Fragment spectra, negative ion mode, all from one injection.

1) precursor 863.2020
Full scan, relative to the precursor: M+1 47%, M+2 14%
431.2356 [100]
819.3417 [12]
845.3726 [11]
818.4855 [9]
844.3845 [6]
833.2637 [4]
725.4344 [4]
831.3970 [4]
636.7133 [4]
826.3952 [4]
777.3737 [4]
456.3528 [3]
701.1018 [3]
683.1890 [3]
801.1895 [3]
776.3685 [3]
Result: Ion formula probably C42H39O20-. A better scan would help confirm this. It comes off at 48.0 min. Energy setting: 35.

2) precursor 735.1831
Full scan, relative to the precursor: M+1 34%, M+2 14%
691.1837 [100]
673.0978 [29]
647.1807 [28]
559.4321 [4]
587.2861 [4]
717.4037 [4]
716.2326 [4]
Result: Candidate ion formulas, none certain: C39H31N2O13- (43% of fragment height). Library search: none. It comes off at 51.2 min. Energy setting: 35.

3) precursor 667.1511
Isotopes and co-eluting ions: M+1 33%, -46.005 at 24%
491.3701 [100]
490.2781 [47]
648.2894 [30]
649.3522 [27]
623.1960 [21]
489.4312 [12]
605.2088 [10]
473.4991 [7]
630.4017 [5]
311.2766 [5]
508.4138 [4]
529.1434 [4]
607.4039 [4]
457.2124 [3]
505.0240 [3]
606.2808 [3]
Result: Ion formula probably C29H31O18-. Much of the strong signal is not assigned to this ion. It comes off at 47.4 min. Energy setting: 35.

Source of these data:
Listed for the study as a whole: Petroselinum crispum, blank sample
MS platform: LTQ-FT (Thermo Fisher Scientific)
Sample metadata: treatment: greenhouse grown, 34S labeled; cultivar: Paramount; organism: Petroselinum crispum; tissue: shoot
Data set: LC-MS analysis of parsley
